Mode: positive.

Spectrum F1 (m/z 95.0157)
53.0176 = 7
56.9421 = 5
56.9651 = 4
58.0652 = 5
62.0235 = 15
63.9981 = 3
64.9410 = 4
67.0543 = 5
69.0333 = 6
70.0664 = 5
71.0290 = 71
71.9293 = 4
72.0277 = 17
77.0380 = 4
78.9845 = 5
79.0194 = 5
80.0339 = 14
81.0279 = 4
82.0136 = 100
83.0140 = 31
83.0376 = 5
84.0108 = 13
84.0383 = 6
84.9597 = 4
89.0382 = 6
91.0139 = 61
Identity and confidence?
No formula scored well. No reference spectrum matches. Elutes at 5.1 min.

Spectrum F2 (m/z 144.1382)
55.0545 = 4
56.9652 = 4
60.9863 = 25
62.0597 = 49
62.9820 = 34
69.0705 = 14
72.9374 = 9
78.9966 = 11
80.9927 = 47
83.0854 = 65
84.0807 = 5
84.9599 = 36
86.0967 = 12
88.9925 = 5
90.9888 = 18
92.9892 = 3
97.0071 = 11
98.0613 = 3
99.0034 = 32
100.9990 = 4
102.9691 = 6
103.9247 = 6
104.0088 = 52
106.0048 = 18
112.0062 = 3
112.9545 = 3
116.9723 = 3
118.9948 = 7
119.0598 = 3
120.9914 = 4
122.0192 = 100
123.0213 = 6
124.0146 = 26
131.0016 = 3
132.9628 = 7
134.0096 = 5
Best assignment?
C8H18NO+; most likely C8H17NO as [M+H]+. No structure assigned. Much of the strong signal is not assigned to this ion. Elutes at 5.1 min.

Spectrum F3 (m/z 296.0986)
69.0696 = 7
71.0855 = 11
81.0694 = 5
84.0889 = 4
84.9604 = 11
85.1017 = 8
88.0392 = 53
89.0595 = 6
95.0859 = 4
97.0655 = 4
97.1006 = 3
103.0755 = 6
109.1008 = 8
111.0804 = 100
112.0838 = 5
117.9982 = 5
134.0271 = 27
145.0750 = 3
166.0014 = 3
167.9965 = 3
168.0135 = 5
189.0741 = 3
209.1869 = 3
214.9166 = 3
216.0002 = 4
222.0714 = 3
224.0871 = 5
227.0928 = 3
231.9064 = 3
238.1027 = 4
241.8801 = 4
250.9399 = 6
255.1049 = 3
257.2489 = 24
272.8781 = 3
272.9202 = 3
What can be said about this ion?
Fragments with one fitting formula: 111.0804 C7H11O+, 109.1008 C8H13+, 103.0755 C5H11O2+, 89.0595 C4H9O2+, 88.0392 C3H6NO2+, 85.1017 C6H13+, 71.0855 C5H11+, 69.0696 C5H9+. No formula scored well. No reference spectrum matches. Elutes at 5.1 min.

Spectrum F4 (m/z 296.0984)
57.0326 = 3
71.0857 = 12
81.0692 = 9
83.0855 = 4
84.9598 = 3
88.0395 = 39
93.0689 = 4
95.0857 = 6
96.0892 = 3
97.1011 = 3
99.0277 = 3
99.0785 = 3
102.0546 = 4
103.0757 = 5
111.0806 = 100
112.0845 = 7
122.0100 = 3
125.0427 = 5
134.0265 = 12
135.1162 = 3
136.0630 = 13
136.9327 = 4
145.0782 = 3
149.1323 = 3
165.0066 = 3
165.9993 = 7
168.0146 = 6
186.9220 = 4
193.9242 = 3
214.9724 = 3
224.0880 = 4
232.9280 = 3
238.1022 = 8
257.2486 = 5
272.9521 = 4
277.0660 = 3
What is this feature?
Fragments with one fitting formula: 103.0757 C5H11O2+, 95.0857 C7H11+, 88.0395 C3H6NO2+, 71.0857 C5H11+. No formula scored well. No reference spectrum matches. Elutes at 5.1 min.

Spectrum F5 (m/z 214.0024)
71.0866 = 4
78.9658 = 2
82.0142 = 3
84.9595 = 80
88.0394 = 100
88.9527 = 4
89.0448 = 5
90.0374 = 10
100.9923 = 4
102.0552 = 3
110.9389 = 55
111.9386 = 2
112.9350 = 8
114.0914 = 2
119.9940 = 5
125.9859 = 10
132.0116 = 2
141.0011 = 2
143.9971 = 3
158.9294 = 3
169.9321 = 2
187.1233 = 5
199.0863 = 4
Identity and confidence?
Neutral losses: C5H7NO3 to 84.9595. Fragments with one fitting formula: 88.0394 C3H6NO2+. No formula scored well. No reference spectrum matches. Elutes at 5.1 min.

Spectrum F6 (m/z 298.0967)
57.0682 = 3
61.0103 = 4
69.0696 = 6 = C5H9+
71.0857 = 22 = C5H11+
81.0700 = 11 = C6H9+
83.0863 = 11 = C6H11+
84.9597 = 8
85.1012 = 9 = C6H13+
88.0394 = 30 = C3H6NO2+
97.1013 = 7 = C7H13+
98.1043 = 5
104.0771 = 4
111.0810 = 33 = C7H11O+ (loss of C4H5N5O2S)
116.0705 = 3
117.0925 = 5
131.0016 = 5
135.0290 = 5
136.0621 = 100 = C5H6N5+ (loss of C6H10O3S)
137.0645 = 10
145.0364 = 5
168.0143 = 5
179.0456 = 3
181.1200 = 3
203.0367 = 3
204.0856 = 4
223.0777 = 3
232.9264 = 7
237.0862 = 3
238.1031 = 6
240.0631 = 3
242.9569 = 3
255.1040 = 5
257.2472 = 8
258.2539 = 4
270.9150 = 3
280.9090 = 3
Best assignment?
[M+H]+ of C11H15N5O3S; best candidate, uncertain: 5'-methylthioadenosine, CSCC1OC(n2cnc3c(N)ncnc32)C(O)C1O. Class: 5'-deoxyribonucleosides. (p = 0.57). Elutes at 5.2 min.
Structure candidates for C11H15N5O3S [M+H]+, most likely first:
5'-methylthioadenosine, CSCC1OC(n2cnc3c(N)ncnc32)C(O)C1O: 57%
CSC1C(O)C(CO)OC1n1cnc2c(N)ncnc21: 4%
something else: 39%

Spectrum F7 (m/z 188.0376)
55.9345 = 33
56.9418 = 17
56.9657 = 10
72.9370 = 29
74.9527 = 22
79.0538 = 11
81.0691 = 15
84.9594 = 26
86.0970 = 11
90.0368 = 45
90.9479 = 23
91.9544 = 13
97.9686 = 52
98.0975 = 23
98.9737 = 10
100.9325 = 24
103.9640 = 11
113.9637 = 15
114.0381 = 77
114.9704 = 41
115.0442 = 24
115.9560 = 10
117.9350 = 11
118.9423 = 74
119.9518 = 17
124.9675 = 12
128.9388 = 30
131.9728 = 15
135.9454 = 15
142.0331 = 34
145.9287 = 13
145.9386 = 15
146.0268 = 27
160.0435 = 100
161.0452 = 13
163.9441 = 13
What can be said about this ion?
Ion formula probably C7H10NO3S+. Much of the strong signal is not assigned to this ion. Elutes at 5.0 min.

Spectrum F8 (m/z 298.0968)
57.0695 = 6 = C4H9+
67.0540 = 7 = C5H7+
69.0698 = 10 = C5H9+
71.0852 = 4 = C5H11+
75.0455 = 4
81.0688 = 4
85.1014 = 12 = C6H13+
88.0388 = 32 = C3H6NO2+
89.0598 = 8
95.0852 = 14 = C7H11+
97.0268 = 9
97.1012 = 3
103.0734 = 6
109.1025 = 7
111.0802 = 43 = C7H11O+ (loss of C4H5N5O2S)
112.1212 = 3
134.0267 = 20 = C4H8NO2S+ (loss of C7H8N4O)
136.0616 = 100 = C5H6N5+ (loss of C6H10O3S)
137.0966 = 5
140.9992 = 4
153.0672 = 4
163.1484 = 4
165.9966 = 4 = C7H4NO2S+ (loss of C4H12N4O)
167.9944 = 4
168.0123 = 4 = C7H6NO2S+ (loss of C4H10N4O)
201.0455 = 4
203.0750 = 4
211.0898 = 4
226.0705 = 4
232.9265 = 4
238.1020 = 16
255.1046 = 4
257.2493 = 15
267.8993 = 4
272.9481 = 5
281.9890 = 4
Identity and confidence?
Ion formula probably C11H16N5O3S+. A better scan would help confirm this. (p = 0.85). Elutes at 5.1 min.
Structure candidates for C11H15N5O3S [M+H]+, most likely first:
5'-methylthioadenosine, CSCC1OC(n2cnc3c(N)ncnc32)C(O)C1O: 7%
CSC1C(O)C(CO)OC1n1cnc2c(N)ncnc21: 5%
CC1(n2cnc3c(N)ncnc32)OC(CO)C(O)C1S: 3%
something else: 85%

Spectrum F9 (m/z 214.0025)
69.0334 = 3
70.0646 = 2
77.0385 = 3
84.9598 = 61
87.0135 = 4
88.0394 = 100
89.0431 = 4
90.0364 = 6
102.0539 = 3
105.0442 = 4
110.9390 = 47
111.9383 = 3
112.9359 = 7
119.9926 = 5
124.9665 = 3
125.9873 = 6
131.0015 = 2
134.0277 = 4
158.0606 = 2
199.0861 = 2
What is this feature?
Neutral losses: C5H7NO3 to 84.9598. Fragments with one fitting formula: 88.0394 C3H6NO2+. No formula scored well. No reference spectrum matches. Elutes at 5.1 min.

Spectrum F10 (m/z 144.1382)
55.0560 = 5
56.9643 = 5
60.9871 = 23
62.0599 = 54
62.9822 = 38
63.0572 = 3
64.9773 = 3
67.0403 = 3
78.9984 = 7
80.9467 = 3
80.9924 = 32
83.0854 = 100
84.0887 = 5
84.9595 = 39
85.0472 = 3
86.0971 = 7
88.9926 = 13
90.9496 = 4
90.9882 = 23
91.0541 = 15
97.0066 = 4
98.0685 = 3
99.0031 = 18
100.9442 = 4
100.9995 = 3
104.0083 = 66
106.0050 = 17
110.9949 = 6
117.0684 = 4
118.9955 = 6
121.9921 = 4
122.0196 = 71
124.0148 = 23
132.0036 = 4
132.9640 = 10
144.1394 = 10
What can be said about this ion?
C8H18NO+; most likely C8H17NO as [M+H]+. No structure assigned. Much of the strong signal is not assigned to this ion. Elutes at 5.2 min.

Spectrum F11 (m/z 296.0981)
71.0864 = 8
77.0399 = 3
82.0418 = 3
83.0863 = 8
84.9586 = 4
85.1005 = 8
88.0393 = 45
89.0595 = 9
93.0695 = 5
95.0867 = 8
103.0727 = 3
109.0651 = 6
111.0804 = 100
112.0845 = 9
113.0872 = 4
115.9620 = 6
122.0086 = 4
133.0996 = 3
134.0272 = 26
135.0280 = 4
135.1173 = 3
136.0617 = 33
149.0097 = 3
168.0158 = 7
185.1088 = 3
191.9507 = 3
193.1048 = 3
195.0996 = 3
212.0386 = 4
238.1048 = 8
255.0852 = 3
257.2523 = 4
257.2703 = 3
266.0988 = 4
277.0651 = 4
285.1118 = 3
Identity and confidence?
Fragments with one fitting formula: 136.0617 C5H6N5+, 93.0695 C7H9+, 89.0595 C4H9O2+, 88.0393 C3H6NO2+. Possible markers: 136.0617 (protonated adenine). Candidate ion formulas, none certain: C11H14N5O5+, score 0.35. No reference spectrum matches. Elutes at 5.1 min.

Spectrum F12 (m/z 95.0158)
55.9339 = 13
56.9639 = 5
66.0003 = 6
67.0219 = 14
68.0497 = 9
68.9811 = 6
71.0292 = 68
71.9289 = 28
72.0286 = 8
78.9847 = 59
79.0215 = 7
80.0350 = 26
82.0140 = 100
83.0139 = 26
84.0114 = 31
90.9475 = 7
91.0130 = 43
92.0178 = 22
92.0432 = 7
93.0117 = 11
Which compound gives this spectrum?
Neutral losses: CO to 67.0219. No formula scored well. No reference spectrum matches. Elutes at 5.2 min.

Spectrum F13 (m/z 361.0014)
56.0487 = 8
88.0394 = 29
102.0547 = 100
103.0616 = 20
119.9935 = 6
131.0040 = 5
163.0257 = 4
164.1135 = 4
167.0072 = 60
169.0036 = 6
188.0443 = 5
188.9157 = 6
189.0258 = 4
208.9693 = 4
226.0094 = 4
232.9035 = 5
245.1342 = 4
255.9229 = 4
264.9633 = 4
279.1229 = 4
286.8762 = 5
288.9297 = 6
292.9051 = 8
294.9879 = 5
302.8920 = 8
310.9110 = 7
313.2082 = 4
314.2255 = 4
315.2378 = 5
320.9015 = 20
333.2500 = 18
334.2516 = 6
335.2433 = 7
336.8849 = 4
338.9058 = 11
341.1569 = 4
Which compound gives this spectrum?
Fragments with one fitting formula: 102.0547 C4H8NO2+, 88.0394 C3H6NO2+. No formula scored well. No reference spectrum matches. Elutes at 5.3 min.

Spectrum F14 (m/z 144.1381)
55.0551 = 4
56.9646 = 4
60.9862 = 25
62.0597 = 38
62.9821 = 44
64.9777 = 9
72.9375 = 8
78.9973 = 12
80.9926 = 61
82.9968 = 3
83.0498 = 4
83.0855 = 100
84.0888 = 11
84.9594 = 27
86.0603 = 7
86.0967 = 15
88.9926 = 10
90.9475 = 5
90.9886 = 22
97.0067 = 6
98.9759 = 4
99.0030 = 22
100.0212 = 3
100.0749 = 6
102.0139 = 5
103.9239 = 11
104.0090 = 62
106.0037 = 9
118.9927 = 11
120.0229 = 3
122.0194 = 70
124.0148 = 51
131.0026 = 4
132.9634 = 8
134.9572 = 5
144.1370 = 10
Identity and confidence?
C8H18NO+; most likely C8H17NO as [M+H]+. No structure assigned. Much of the strong signal is not assigned to this ion. Elutes at 5.2 min.

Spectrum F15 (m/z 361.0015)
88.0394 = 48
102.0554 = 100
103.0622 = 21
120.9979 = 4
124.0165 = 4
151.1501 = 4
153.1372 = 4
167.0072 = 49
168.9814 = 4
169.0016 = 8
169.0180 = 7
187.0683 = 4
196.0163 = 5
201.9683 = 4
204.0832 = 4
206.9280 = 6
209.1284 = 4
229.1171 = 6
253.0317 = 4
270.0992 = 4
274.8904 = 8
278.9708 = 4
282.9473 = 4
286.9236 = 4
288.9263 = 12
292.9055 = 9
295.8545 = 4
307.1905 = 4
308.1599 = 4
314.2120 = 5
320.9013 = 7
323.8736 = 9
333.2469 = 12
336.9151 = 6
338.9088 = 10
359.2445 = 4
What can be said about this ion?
Fragments with one fitting formula: 102.0554 C4H8NO2+, 88.0394 C3H6NO2+. No formula scored well. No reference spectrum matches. Elutes at 5.3 min.

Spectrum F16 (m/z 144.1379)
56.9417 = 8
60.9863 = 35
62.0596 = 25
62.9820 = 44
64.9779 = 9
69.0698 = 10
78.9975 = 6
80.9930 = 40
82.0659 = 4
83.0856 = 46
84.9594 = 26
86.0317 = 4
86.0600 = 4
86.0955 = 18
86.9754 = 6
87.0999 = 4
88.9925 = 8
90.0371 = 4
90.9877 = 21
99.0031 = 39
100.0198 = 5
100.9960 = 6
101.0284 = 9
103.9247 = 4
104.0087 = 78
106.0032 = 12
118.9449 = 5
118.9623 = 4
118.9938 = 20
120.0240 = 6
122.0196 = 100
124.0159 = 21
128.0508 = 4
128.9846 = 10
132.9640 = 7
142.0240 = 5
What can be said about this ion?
C8H18NO+; most likely C8H17NO as [M+H]+. No structure assigned. Much of the strong signal is not assigned to this ion. Elutes at 5.1 min.

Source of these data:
Sample origin: Pseudomonas aeruginosa
Mass spectrometer: maXis
Study design: Paired omics dataset of Pseudomonas, Streptomyces and Nocardia strains grown in different media, with medium controls and blanks. Metabolites were profiled by LC-MS for molecular networking.
Preparation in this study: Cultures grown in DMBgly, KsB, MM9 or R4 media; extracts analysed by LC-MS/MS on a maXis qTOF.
Sample: strain: TUEPA; medium: DMBgly
Title: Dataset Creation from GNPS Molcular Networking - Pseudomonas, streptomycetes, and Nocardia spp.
